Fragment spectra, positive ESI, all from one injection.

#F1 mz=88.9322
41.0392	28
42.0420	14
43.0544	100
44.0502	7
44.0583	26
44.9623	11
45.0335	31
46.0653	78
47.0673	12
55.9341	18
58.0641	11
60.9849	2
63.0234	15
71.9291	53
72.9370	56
Reads as iron adduct ion (FeHO2+).

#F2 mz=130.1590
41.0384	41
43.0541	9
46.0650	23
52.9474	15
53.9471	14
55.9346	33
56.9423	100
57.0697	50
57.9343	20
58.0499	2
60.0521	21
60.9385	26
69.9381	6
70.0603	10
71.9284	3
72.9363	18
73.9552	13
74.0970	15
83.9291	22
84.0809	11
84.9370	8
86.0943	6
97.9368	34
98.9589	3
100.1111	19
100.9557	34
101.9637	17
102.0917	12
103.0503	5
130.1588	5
Precursor loses C4H8 to 74.0970. Fragment formulas: 57.0697 C4H9+, 46.0650 C2H8N+, 41.0384 C3H5+. Tentative composition C8H20N+. Much of the strong signal is not assigned to this ion.

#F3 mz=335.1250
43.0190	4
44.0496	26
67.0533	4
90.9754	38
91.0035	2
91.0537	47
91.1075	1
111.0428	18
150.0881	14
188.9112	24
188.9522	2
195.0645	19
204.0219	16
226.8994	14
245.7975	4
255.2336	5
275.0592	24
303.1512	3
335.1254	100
Small ions: 91.0537 C7H7+, 44.0496 C2H6N+.

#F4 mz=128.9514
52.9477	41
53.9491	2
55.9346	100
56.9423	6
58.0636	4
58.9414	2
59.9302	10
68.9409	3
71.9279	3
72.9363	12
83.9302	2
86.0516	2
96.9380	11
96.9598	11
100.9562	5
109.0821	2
Likely inorganic or metal-containing ion.

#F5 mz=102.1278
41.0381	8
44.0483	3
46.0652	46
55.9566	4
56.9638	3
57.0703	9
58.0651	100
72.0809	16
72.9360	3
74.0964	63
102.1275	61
Precursor loses C2H4 to 74.0964, C4H8 to 46.0652. Fragments: 74.0964 C4H12N+, 58.0651 C3H8N+, 46.0652 C2H8N+. [M+H]+ of C6H15N, probably Triethylamine, CCN(CC)CC.
Possible structures for C6H15N [M+H]+ (probability): Triethylamine, CCN(CC)CC, p=80% | other, p=20%

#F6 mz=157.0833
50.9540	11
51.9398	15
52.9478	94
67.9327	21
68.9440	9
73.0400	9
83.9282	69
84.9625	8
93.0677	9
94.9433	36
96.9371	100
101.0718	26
Likely inorganic or metal-containing ion.

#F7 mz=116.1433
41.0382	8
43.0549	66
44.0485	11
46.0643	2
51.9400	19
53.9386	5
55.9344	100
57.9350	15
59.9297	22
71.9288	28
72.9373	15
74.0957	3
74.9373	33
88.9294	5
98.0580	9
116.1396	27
Likely formula C7H17N ([M+H]+, ion C7H18N+). Much of the strong signal is not assigned to this ion.

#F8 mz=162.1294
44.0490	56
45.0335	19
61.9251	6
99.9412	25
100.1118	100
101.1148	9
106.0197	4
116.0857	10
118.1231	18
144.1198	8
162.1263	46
Small ions: 100.1118 C6H14N+, 44.0490 C2H6N+.

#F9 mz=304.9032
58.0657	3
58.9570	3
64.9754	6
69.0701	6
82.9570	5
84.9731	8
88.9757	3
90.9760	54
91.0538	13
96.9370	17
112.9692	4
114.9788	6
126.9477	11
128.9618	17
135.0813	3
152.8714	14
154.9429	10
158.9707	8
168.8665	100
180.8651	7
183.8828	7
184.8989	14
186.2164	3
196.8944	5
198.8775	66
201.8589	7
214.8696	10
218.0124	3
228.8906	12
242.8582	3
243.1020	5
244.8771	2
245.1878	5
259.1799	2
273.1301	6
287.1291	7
Likely inorganic or metal-containing ion.

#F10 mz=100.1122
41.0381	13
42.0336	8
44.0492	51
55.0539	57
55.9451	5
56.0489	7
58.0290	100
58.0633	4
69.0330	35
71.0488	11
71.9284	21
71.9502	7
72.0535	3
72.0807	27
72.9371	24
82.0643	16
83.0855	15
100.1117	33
Precursor loses NH3 to 83.0855, C2H4 to 72.0807, C2H7N to 55.0539, C4H8 to 44.0492. Likely formula C6H13N ([M+H]+, ion C6H14N+).

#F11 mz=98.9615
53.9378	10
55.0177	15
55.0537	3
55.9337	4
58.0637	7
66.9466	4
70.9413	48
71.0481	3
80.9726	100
Likely inorganic or metal-containing ion.

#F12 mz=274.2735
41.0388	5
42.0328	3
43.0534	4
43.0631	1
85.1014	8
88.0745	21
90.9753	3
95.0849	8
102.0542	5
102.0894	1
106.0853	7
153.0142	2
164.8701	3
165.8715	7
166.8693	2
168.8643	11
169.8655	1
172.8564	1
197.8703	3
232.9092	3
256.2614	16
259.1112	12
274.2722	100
Precursor loses H2O to 256.2614. Assigned ions: 106.0853 C4H12NO2+, 95.0849 C7H11+, 85.1014 C6H13+. The ion is C16H36NO2+.

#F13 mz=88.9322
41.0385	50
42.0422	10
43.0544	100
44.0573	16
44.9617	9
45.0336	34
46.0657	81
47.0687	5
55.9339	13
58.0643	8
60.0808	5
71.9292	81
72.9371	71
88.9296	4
Reads as iron adduct ion (FeHO2+).

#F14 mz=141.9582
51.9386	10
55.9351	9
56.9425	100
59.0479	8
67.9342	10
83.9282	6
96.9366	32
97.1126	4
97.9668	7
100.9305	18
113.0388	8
Likely inorganic or metal-containing ion.

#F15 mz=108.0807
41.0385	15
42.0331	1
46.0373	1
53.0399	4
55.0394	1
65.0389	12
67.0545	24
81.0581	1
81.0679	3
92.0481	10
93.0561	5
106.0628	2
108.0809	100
Tentative composition C7H10N+. The call may need more than this one scan.

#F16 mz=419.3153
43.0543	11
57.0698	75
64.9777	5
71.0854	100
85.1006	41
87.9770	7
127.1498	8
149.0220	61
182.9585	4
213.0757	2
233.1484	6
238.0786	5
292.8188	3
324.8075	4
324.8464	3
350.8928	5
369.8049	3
Tentative composition C26H43O4+. The call may need more than this one scan.

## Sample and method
Species: Homo sapiens
Mass spectrometer: 6545 Q-TOF LC/MS
Data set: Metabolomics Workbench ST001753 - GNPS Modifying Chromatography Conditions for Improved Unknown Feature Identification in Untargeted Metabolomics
Keywords: GNPS
